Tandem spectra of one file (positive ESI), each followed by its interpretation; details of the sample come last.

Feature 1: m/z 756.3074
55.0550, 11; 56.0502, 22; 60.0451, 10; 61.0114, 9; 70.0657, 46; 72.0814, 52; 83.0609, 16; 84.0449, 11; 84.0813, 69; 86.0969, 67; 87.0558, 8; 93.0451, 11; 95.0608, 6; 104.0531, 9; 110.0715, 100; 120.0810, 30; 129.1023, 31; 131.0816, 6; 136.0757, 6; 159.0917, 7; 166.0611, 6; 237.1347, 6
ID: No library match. No formula scored well. Small ions: 159.0917 C10H11N2+, 131.0816 C5H11N2O2+, 120.0810 C8H10N+, 110.0715 C5H8N3+, 95.0608 C5H7N2+, 93.0451 C5H5N2+, 87.0558 C3H7N2O+, 86.0969 C5H12N+, 84.0813 C5H10N+, 84.0449 C4H6NO+, 83.0609 C4H7N2+, 72.0814 C4H10N+, 70.0657 C4H8N+, 60.0451 C2H6NO+, 56.0502 C3H6N+, 55.0550 C4H7+. tR 358 s.

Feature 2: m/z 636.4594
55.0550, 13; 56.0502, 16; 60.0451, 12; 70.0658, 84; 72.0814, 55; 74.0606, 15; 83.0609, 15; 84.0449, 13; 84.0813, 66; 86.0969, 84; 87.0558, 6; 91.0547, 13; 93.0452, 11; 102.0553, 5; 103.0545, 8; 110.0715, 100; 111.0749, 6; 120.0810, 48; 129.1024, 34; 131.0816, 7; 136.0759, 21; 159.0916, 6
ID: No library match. No formula scored well. Small ions: 159.0916 C10H11N2+, 131.0816 C5H11N2O2+, 120.0810 C8H10N+, 110.0715 C5H8N3+, 103.0545 C8H7+, 102.0553 C4H8NO2+, 93.0452 C5H5N2+, 91.0547 C7H7+, 87.0558 C3H7N2O+, 86.0969 C5H12N+, 84.0813 C5H10N+, 84.0449 C4H6NO+, 83.0609 C4H7N2+, 74.0606 C3H8NO+, 72.0814 C4H10N+, 70.0658 C4H8N+, 60.0451 C2H6NO+, 56.0502 C3H6N+, 55.0550 C4H7+. tR 358 s.

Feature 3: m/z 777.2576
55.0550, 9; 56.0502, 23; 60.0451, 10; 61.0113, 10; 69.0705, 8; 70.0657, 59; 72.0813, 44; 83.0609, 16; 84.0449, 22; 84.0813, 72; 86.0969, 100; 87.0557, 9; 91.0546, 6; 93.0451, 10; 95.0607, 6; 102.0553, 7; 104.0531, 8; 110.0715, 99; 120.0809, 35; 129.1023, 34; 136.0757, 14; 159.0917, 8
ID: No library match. No formula scored well. Small ions: 159.0917 C10H11N2+, 120.0809 C8H10N+, 110.0715 C5H8N3+, 102.0553 C4H8NO2+, 95.0607 C5H7N2+, 93.0451 C5H5N2+, 91.0546 C7H7+, 87.0557 C3H7N2O+, 86.0969 C5H12N+, 84.0813 C5H10N+, 84.0449 C4H6NO+, 83.0609 C4H7N2+, 72.0813 C4H10N+, 70.0657 C4H8N+, 69.0705 C5H9+, 60.0451 C2H6NO+, 56.0502 C3H6N+, 55.0550 C4H7+. tR 359 s.

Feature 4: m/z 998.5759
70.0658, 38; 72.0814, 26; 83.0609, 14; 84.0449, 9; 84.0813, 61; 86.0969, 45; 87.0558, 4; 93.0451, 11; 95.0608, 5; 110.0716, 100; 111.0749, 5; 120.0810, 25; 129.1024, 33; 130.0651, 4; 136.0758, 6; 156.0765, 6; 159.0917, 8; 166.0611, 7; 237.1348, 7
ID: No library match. No formula scored well. Small ions: 159.0917 C10H11N2+, 156.0765 C6H10N3O2+, 120.0810 C8H10N+, 110.0716 C5H8N3+, 95.0608 C5H7N2+, 93.0451 C5H5N2+, 86.0969 C5H12N+, 84.0813 C5H10N+, 84.0449 C4H6NO+, 83.0609 C4H7N2+, 72.0814 C4H10N+, 70.0658 C4H8N+. tR 359 s.

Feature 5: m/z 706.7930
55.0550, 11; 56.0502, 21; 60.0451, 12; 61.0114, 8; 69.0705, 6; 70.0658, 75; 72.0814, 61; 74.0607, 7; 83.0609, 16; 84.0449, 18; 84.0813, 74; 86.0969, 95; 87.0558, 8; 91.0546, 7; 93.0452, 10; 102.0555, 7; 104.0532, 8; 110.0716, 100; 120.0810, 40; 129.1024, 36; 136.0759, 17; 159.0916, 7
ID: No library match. No formula scored well. Small ions: 159.0916 C10H11N2+, 120.0810 C8H10N+, 110.0716 C5H8N3+, 102.0555 C4H8NO2+, 93.0452 C5H5N2+, 91.0546 C7H7+, 87.0558 C3H7N2O+, 86.0969 C5H12N+, 84.0813 C5H10N+, 84.0449 C4H6NO+, 83.0609 C4H7N2+, 74.0607 C3H8NO+, 72.0814 C4H10N+, 70.0658 C4H8N+, 69.0705 C5H9+, 60.0451 C2H6NO+, 56.0502 C3H6N+, 55.0550 C4H7+. tR 360 s.

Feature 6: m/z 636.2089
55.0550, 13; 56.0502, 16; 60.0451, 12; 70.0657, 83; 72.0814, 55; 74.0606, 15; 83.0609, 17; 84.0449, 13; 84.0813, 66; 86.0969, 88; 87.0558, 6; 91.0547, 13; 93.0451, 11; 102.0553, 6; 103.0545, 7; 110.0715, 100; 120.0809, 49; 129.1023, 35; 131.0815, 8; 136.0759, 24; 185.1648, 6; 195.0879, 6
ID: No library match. No formula scored well. Small ions: 131.0815 C5H11N2O2+, 120.0809 C8H10N+, 110.0715 C5H8N3+, 103.0545 C8H7+, 102.0553 C4H8NO2+, 93.0451 C5H5N2+, 91.0547 C7H7+, 87.0558 C3H7N2O+, 86.0969 C5H12N+, 84.0813 C5H10N+, 84.0449 C4H6NO+, 83.0609 C4H7N2+, 74.0606 C3H8NO+, 72.0814 C4H10N+, 70.0657 C4H8N+, 60.0451 C2H6NO+, 56.0502 C3H6N+, 55.0550 C4H7+. tR 360 s.

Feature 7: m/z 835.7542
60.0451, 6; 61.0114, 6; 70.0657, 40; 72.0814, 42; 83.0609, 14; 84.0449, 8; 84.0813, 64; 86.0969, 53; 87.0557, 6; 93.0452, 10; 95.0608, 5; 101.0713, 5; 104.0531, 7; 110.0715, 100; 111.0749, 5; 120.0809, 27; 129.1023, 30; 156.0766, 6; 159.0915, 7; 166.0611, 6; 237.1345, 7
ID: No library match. No formula scored well. Small ions: 159.0915 C10H11N2+, 156.0766 C6H10N3O2+, 120.0809 C8H10N+, 110.0715 C5H8N3+, 93.0452 C5H5N2+, 87.0557 C3H7N2O+, 86.0969 C5H12N+, 84.0813 C5H10N+, 84.0449 C4H6NO+, 83.0609 C4H7N2+, 72.0814 C4H10N+, 70.0657 C4H8N+, 60.0451 C2H6NO+. tR 360 s.

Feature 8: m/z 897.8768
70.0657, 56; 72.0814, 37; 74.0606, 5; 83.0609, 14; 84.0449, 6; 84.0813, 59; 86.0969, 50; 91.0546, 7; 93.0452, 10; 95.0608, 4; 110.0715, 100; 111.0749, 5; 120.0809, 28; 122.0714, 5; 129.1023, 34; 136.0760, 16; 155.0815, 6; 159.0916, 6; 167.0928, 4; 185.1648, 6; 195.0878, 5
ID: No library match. No formula scored well. Small ions: 159.0916 C10H11N2+, 120.0809 C8H10N+, 110.0715 C5H8N3+, 93.0452 C5H5N2+, 91.0546 C7H7+, 86.0969 C5H12N+, 84.0813 C5H10N+, 84.0449 C4H6NO+, 83.0609 C4H7N2+, 74.0606 C3H8NO+, 72.0814 C4H10N+, 70.0657 C4H8N+. tR 360 s.

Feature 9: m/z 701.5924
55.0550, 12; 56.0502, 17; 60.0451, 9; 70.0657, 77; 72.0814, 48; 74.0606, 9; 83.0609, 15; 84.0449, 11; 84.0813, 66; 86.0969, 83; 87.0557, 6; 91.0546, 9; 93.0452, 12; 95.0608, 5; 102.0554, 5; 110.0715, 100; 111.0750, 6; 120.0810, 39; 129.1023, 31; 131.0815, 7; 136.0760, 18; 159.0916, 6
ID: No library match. No formula scored well. Small ions: 159.0916 C10H11N2+, 131.0815 C5H11N2O2+, 120.0810 C8H10N+, 110.0715 C5H8N3+, 102.0554 C4H8NO2+, 95.0608 C5H7N2+, 93.0452 C5H5N2+, 91.0546 C7H7+, 87.0557 C3H7N2O+, 86.0969 C5H12N+, 84.0813 C5H10N+, 84.0449 C4H6NO+, 83.0609 C4H7N2+, 74.0606 C3H8NO+, 72.0814 C4H10N+, 70.0657 C4H8N+, 60.0451 C2H6NO+, 56.0502 C3H6N+, 55.0550 C4H7+. tR 361 s.

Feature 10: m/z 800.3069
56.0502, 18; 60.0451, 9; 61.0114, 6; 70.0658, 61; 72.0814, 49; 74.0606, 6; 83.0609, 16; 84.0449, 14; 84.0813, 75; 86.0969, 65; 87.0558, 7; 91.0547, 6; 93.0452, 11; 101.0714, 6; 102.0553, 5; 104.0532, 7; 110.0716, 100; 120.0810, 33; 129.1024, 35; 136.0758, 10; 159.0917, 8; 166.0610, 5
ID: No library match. No formula scored well. Small ions: 159.0917 C10H11N2+, 120.0810 C8H10N+, 110.0716 C5H8N3+, 102.0553 C4H8NO2+, 101.0714 C4H9N2O+, 93.0452 C5H5N2+, 91.0547 C7H7+, 87.0558 C3H7N2O+, 86.0969 C5H12N+, 84.0813 C5H10N+, 84.0449 C4H6NO+, 83.0609 C4H7N2+, 74.0606 C3H8NO+, 72.0814 C4H10N+, 70.0658 C4H8N+, 60.0451 C2H6NO+, 56.0502 C3H6N+. tR 361 s.

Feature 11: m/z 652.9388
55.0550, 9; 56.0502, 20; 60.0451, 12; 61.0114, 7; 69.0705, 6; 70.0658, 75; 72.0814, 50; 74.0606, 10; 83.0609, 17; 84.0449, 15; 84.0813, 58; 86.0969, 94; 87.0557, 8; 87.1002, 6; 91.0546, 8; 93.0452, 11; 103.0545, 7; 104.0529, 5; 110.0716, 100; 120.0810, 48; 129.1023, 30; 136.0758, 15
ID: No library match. No formula scored well. Small ions: 120.0810 C8H10N+, 110.0716 C5H8N3+, 103.0545 C8H7+, 93.0452 C5H5N2+, 91.0546 C7H7+, 87.0557 C3H7N2O+, 86.0969 C5H12N+, 84.0813 C5H10N+, 84.0449 C4H6NO+, 83.0609 C4H7N2+, 74.0606 C3H8NO+, 72.0814 C4H10N+, 70.0658 C4H8N+, 69.0705 C5H9+, 60.0451 C2H6NO+, 56.0502 C3H6N+, 55.0550 C4H7+. tR 361 s.

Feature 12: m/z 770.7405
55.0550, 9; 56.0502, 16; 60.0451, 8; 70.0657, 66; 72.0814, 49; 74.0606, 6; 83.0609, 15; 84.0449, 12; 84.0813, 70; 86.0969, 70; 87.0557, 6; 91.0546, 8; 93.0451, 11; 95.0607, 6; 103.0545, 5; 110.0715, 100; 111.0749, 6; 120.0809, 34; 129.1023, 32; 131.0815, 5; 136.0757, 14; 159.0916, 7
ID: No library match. No formula scored well. Small ions: 159.0916 C10H11N2+, 120.0809 C8H10N+, 110.0715 C5H8N3+, 103.0545 C8H7+, 95.0607 C5H7N2+, 93.0451 C5H5N2+, 91.0546 C7H7+, 87.0557 C3H7N2O+, 86.0969 C5H12N+, 84.0813 C5H10N+, 84.0449 C4H6NO+, 83.0609 C4H7N2+, 74.0606 C3H8NO+, 72.0814 C4H10N+, 70.0657 C4H8N+, 60.0451 C2H6NO+, 56.0502 C3H6N+, 55.0550 C4H7+. tR 361 s.

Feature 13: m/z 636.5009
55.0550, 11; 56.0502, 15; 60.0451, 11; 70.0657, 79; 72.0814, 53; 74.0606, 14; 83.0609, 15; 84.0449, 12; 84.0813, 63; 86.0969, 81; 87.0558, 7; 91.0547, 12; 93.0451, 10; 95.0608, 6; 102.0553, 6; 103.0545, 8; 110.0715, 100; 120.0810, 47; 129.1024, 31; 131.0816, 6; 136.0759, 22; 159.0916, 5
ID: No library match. No formula scored well. Small ions: 159.0916 C10H11N2+, 131.0816 C5H11N2O2+, 120.0810 C8H10N+, 110.0715 C5H8N3+, 103.0545 C8H7+, 102.0553 C4H8NO2+, 95.0608 C5H7N2+, 93.0451 C5H5N2+, 91.0547 C7H7+, 87.0558 C3H7N2O+, 86.0969 C5H12N+, 84.0813 C5H10N+, 84.0449 C4H6NO+, 83.0609 C4H7N2+, 74.0606 C3H8NO+, 72.0814 C4H10N+, 70.0657 C4H8N+, 60.0451 C2H6NO+, 56.0502 C3H6N+, 55.0550 C4H7+. tR 362 s.

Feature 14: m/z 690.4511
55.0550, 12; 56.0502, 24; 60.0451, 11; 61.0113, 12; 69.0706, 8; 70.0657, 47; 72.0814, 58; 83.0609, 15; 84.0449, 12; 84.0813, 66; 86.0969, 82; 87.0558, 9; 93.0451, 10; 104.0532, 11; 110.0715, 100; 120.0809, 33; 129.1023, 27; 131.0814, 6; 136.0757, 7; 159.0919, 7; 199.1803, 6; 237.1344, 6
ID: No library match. No formula scored well. Small ions: 159.0919 C10H11N2+, 131.0814 C5H11N2O2+, 120.0809 C8H10N+, 110.0715 C5H8N3+, 93.0451 C5H5N2+, 87.0558 C3H7N2O+, 86.0969 C5H12N+, 84.0813 C5H10N+, 84.0449 C4H6NO+, 83.0609 C4H7N2+, 72.0814 C4H10N+, 70.0657 C4H8N+, 69.0706 C5H9+, 60.0451 C2H6NO+, 56.0502 C3H6N+, 55.0550 C4H7+. tR 362 s.

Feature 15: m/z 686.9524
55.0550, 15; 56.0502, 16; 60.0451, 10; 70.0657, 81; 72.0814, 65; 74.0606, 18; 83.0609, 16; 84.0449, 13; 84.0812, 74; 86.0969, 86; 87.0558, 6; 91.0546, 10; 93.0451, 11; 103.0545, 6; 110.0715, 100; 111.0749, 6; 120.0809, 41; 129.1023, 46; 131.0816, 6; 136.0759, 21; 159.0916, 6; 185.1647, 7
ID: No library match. No formula scored well. Small ions: 159.0916 C10H11N2+, 131.0816 C5H11N2O2+, 120.0809 C8H10N+, 110.0715 C5H8N3+, 103.0545 C8H7+, 93.0451 C5H5N2+, 91.0546 C7H7+, 87.0558 C3H7N2O+, 86.0969 C5H12N+, 84.0812 C5H10N+, 84.0449 C4H6NO+, 83.0609 C4H7N2+, 74.0606 C3H8NO+, 72.0814 C4H10N+, 70.0657 C4H8N+, 60.0451 C2H6NO+, 56.0502 C3H6N+, 55.0550 C4H7+. tR 363 s.

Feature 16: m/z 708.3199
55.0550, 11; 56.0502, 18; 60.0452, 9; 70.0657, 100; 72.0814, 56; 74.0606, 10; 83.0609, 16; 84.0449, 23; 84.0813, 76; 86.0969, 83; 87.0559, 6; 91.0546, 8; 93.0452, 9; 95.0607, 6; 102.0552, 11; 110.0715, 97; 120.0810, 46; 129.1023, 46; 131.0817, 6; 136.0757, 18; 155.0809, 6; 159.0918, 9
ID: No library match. No formula scored well. Small ions: 159.0918 C10H11N2+, 131.0817 C5H11N2O2+, 120.0810 C8H10N+, 110.0715 C5H8N3+, 102.0552 C4H8NO2+, 95.0607 C5H7N2+, 93.0452 C5H5N2+, 91.0546 C7H7+, 87.0559 C3H7N2O+, 86.0969 C5H12N+, 84.0813 C5H10N+, 84.0449 C4H6NO+, 83.0609 C4H7N2+, 74.0606 C3H8NO+, 72.0814 C4H10N+, 70.0657 C4H8N+, 60.0452 C2H6NO+, 56.0502 C3H6N+, 55.0550 C4H7+. tR 363 s.

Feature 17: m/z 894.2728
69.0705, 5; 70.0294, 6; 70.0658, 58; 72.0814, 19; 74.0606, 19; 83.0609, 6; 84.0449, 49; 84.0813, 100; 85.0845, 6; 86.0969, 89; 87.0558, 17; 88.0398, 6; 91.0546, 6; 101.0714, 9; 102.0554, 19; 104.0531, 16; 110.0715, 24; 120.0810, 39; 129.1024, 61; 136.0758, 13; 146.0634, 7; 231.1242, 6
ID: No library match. No formula scored well. Small ions: 120.0810 C8H10N+, 110.0715 C5H8N3+, 102.0554 C4H8NO2+, 101.0714 C4H9N2O+, 91.0546 C7H7+, 88.0398 C3H6NO2+, 87.0558 C3H7N2O+, 86.0969 C5H12N+, 84.0813 C5H10N+, 84.0449 C4H6NO+, 83.0609 C4H7N2+, 74.0606 C3H8NO+, 72.0814 C4H10N+, 70.0658 C4H8N+, 70.0294 C3H4NO+, 69.0705 C5H9+. tR 366 s.

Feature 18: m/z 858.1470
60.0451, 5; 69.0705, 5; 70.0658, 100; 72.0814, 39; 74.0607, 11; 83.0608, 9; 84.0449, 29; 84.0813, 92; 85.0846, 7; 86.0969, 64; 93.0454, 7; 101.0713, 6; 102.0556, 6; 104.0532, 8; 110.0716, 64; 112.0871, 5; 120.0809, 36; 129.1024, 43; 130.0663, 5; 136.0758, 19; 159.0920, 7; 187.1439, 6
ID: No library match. No formula scored well. Small ions: 159.0920 C10H11N2+, 130.0663 C9H8N+, 120.0809 C8H10N+, 112.0871 C5H10N3+, 110.0716 C5H8N3+, 102.0556 C4H8NO2+, 101.0713 C4H9N2O+, 93.0454 C5H5N2+, 86.0969 C5H12N+, 84.0813 C5H10N+, 84.0449 C4H6NO+, 83.0608 C4H7N2+, 74.0607 C3H8NO+, 72.0814 C4H10N+, 70.0658 C4H8N+, 69.0705 C5H9+, 60.0451 C2H6NO+. tR 367 s.

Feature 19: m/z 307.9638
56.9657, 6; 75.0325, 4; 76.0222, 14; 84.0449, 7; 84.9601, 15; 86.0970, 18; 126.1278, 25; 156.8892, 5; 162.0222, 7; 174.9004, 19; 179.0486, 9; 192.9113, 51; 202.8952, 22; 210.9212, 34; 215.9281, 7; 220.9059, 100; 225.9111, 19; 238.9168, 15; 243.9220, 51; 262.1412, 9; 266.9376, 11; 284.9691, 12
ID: Likely inorganic or metal-containing ion. tR 369 s.

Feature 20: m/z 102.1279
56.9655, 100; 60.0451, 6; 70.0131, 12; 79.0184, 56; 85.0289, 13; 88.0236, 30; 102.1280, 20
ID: Tentative composition C6H16N+. This scan alone may not settle the call. Much of the strong signal is not assigned to this ion. tR 402 s.

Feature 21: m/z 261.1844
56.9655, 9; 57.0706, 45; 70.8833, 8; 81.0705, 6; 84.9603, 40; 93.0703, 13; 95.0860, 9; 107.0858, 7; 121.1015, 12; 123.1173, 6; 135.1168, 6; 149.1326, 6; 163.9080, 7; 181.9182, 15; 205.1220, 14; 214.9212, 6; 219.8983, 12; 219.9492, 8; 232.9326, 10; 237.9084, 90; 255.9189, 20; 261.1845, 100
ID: The ion is C17H25O2+. This scan alone may not settle the call. tR 408 s.

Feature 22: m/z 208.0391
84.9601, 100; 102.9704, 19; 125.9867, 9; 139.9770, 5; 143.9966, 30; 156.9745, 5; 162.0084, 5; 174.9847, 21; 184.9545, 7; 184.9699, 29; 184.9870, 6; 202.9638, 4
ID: Reads as calcium adduct ion (CaC7H10N3O2+). tR 408 s.

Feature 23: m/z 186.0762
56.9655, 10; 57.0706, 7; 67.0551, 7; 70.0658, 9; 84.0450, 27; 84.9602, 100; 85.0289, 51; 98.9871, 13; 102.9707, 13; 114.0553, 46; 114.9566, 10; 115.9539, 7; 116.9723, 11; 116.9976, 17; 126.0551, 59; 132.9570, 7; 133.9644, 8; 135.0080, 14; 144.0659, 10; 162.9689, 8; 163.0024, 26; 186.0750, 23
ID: Tentative composition C8H12NO4+. Another ion of the same compound would help confirm this. tR 448 s.

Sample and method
Instrument: Q Exactive Plus
Study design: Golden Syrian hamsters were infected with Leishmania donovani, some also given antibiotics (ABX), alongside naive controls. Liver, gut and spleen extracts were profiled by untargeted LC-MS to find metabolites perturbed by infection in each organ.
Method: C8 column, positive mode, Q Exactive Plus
Run type: pooled QC
Dataset: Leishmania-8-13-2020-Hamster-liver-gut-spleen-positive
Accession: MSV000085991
